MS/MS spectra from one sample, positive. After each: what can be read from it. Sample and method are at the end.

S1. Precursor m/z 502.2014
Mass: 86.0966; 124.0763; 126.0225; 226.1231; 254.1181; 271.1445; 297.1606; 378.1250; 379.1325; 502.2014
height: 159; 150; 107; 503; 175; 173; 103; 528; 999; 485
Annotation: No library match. Ranked ion formulas (unconfirmed): C25H32N3O6S+, score 0.37. Small ions: 124.0763 C7H10NO+, 86.0966 C5H12N+. Elutes at 2.9 min.

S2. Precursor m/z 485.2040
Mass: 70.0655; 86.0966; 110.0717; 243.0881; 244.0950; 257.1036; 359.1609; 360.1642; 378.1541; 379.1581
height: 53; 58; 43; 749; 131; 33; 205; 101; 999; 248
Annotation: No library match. Ranked ion formulas (unconfirmed): C24H29N4O7+, score 0.16. Small ions: 86.0966 C5H12N+, 70.0655 C4H8N+. Elutes at 3.1 min.

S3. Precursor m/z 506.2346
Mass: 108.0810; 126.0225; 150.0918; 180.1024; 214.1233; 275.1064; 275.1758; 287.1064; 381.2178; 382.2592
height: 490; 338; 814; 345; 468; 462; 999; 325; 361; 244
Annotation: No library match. No formula scored well. Small ions: 150.0918 C9H12NO+, 108.0810 C7H10N+. Elutes at 3.2 min.

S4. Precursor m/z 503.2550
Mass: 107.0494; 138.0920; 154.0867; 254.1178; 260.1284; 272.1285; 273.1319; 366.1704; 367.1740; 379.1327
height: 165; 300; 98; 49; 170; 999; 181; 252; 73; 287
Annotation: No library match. No formula scored well. Small ions: 154.0867 C8H12NO2+, 138.0920 C8H12NO+, 107.0494 C7H7O+. Elutes at 3.2 min.

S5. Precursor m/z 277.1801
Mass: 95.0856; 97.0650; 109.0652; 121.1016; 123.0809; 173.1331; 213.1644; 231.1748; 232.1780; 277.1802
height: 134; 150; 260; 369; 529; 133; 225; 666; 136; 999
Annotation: Tentatively 13-Keto-8(14)-Podocarpen-18-oic acid, CC1(C(=O)O)CCCC2(C)C3CCC(=O)C=C3CCC12 (C17H24O3, [M+H]+). Elutes at 3.2 min.
Peak assignments: 277.1802 C17H25O3+ (precursor) | 231.1748 C16H23O+ | 213.1644 C16H21+ | 173.1331 C13H17+ | 123.0809 C8H11O+ | 121.1016 C9H13+ | 109.0652 C7H9O+ | 97.0650 C6H9O+ | 95.0856 C7H11+
Ranked candidates for C17H24O3 [M+H]+: 13-Keto-8(14)-Podocarpen-18-oic acid, CC1(C(=O)O)CCCC2(C)C3CCC(=O)C=C3CCC12 0.60 | none of these 0.40

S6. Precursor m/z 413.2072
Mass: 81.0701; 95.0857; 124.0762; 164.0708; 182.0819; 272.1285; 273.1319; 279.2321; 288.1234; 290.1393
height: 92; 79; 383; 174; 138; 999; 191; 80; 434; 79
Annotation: Tentative composition C23H29N2O5+. Elutes at 3.2 min.
Peak assignments: 290.1393 C16H20NO4+ | 288.1234 C16H18NO4+ | 272.1285 C16H18NO3+ | 182.0819 C9H12NO3+ | 164.0708 C9H10NO2+ | 124.0762 C7H10NO+ | 95.0857 C7H11+ | 81.0701 C6H9+

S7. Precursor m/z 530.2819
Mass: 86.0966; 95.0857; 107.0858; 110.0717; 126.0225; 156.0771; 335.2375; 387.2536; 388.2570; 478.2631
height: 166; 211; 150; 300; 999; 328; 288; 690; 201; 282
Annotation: Tentative composition C26H44NO8S+. Elutes at 3.3 min.
Peak assignments: 387.2536 C24H35O4+ | 335.2375 C24H31O+ | 126.0225 C2H8NO3S+ | 107.0858 C8H11+ | 95.0857 C7H11+ | 86.0966 C5H12N+

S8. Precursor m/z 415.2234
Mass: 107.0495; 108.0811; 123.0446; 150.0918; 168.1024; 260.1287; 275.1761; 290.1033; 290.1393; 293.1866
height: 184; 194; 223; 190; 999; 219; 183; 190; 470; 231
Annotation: Tentative composition C23H31N2O5+. Elutes at 3.4 min.
Peak assignments: 293.1866 C16H25N2O3+ | 290.1393 C16H20NO4+ | 290.1033 C15H16NO5+ | 275.1761 C16H23N2O2+ | 260.1287 C15H18NO3+ | 168.1024 C9H14NO2+ | 150.0918 C9H12NO+ | 123.0446 C7H7O2+ | 108.0811 C7H10N+ | 107.0495 C7H7O+

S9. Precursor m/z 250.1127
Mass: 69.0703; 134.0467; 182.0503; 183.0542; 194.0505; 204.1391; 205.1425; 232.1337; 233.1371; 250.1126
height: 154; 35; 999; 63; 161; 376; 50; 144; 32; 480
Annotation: Tentatively N-(3-methylbut-2-enyl)-2-methylsulfanyl-7H-purin-6-amine, CSc1nc(NCC=C(C)C)c2[nH]cnc2n1 (C11H15N5S, [M+H]+). Likely class: Imidazopyrimidines. Elutes at 3.6 min.
Peak assignments: 250.1126 C11H16N5S+ (precursor) | 194.0505 C7H8N5S+ | 182.0503 C6H8N5S+ | 69.0703 C5H9+
Ranked candidates for C11H15N5S [M+H]+: N-(3-methylbut-2-enyl)-2-methylsulfanyl-7H-purin-6-amine, CSc1nc(NCC=C(C)C)c2[nH]cnc2n1 0.69 | none of these 0.31

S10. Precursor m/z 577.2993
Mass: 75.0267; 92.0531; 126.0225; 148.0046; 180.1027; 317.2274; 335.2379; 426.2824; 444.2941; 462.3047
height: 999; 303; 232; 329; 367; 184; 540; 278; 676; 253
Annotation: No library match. No formula scored well. Elutes at 3.7 min.

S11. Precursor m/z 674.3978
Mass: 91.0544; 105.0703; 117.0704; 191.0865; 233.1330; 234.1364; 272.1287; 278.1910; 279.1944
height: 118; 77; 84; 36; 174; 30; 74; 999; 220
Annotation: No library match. No formula scored well. Small ions: 117.0704 C9H9+, 105.0703 C8H9+, 91.0544 C7H7+. Elutes at 3.8 min.

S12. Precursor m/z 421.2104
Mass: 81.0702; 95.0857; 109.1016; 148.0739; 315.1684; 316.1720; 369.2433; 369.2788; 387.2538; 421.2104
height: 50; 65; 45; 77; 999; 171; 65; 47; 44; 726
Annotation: Tentative composition C23H30N2NaO4+. Elutes at 3.9 min.
Peak assignments: 421.2104 C23H30N2NaO4+ (precursor) | 315.1684 C16H24N2NaO3+ | 148.0739 C7H11NNaO+ | 109.1016 C8H13+ | 95.0857 C7H11+ | 81.0702 C6H9+

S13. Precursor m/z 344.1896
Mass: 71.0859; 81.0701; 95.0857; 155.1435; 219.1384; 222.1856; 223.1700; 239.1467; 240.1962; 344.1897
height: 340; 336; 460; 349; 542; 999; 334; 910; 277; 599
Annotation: Ion C17H30NO4S+, likely [M+H]+ of C17H29NO4S; structure open. Elutes at 4.1 min.
Peak assignments: 344.1897 C17H30NO4S+ (precursor) | 240.1962 C14H26NO2+ | 239.1467 C14H23OS+ | 223.1700 C14H23O2+ | 222.1856 C14H24NO+ | 219.1384 C14H19O2+ | 155.1435 C10H19O+ | 95.0857 C7H11+ | 81.0701 C6H9+ | 71.0859 C5H11+

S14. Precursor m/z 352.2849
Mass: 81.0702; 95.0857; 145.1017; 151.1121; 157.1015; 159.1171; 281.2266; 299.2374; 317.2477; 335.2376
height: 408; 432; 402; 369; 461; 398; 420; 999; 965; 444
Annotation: Ion C21H38NO3+, likely [M+NH4]+ of C21H34O3; structure open. Likely class: Steroids and steroid derivatives. Elutes at 4.2 min.
Peak assignments: 317.2477 C21H33O2+ | 299.2374 C21H31O+ | 281.2266 C21H29+ | 159.1171 C12H15+ | 157.1015 C12H13+ | 151.1121 C10H15O+ | 145.1017 C11H13+ | 95.0857 C7H11+ | 81.0702 C6H9+
Ranked candidates for C21H34O3 [M+NH4]+: CC(=O)C1CCC2C3CC(O)C4CC(O)CCC4(C)C3CCC12C 0.34 | 5alpha-pregnan-3alpha,11beta-diol-20-one, CC(=O)C1CCC2C3CCC4CC(O)CCC4(C)C3C(O)CC12C 0.24 | CC(=O)C1(O)CCC2C3CCC4CC(O)CCC4(C)C3CCC21C 0.07 | 3alpha,12alpha-Dihydroxy-5beta-pregnan-20-one, CC(=O)C1CCC2C3CCC4CC(O)CCC4(C)C3CC(O)C12C 0.06 | CCC1C(=O)CC2C3CCC4CC(O)C(O)CC4(C)C3CCC12C 0.03 | none of these 0.26

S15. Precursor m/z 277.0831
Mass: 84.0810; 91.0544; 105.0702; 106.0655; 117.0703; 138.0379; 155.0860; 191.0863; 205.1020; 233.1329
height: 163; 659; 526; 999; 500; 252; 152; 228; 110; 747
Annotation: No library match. No formula scored well. Small ions: 155.0860 C12H11+, 117.0703 C9H9+, 106.0655 C7H8N+, 105.0702 C8H9+, 91.0544 C7H7+. Elutes at 4.3 min.

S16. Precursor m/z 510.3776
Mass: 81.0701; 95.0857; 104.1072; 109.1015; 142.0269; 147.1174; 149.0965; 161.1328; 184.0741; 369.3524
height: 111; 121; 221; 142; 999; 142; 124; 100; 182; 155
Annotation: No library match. No formula scored well. Small ions: 161.1328 C12H17+, 149.0965 C10H13O+, 147.1174 C11H15+, 109.1015 C8H13+, 104.1072 C5H14NO+, 95.0857 C7H11+, 81.0701 C6H9+. Elutes at 4.8 min.

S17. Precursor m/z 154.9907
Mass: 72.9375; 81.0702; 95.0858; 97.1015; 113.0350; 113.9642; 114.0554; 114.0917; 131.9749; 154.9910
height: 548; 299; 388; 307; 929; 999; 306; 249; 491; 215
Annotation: Likely iron adduct ion: FeC4H7N2O+. Elutes at 5.3 min.

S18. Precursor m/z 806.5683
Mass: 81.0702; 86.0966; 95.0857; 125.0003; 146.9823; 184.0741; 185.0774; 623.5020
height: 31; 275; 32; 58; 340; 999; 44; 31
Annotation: Tentative composition C44H82NNaO8P+. Likely class: Glycerophospholipids. Elutes at 5.4 min.
Peak assignments: 146.9823 C2H5NaO4P+ | 86.0966 C5H12N+

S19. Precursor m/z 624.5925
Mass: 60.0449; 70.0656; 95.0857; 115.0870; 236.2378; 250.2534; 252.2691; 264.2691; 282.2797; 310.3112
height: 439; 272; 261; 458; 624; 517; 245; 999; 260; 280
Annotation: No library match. Ranked ion formulas (unconfirmed): C39H78NO4+, score 0.82. If C39H78NO4+: peaks explained: 310.3112 C20H40NO+, 282.2797 C18H36NO+, 264.2691 C18H34N+, 252.2691 C17H34N+, 250.2534 C17H32N+, 236.2378 C16H30N+, 95.0857 C7H11+. Elutes at 6.2 min.

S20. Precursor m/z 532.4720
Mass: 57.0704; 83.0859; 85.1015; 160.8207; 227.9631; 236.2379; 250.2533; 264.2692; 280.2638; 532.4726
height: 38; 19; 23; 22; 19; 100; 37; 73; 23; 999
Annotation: Likely the lipid Cer 32:1;O2 (C32H63NO3, [M+Na]+). This ion alone may not settle the call. Elutes at 6.8 min.
Peak assignments: 532.4726 C32H63NNaO3+ (precursor) | 280.2638 C18H34NO+ | 264.2692 C18H34N+ | 250.2533 C17H32N+ | 236.2379 C16H30N+ | 85.1015 C6H13+ | 83.0859 C6H11+ | 57.0704 C4H9+

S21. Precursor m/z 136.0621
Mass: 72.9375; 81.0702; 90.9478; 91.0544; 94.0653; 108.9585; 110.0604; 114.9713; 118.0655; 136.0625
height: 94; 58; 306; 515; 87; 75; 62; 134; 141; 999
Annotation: Tentative composition C5H6N5+. Elutes at 8.4 min.

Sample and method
Sample origin: Mus musculus
Acquired on: Q Exactive
Preparation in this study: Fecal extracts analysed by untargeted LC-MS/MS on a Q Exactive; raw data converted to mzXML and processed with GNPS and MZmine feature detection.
This injection: material: feces
Title: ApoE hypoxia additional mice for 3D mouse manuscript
Keywords: bile acids, murine
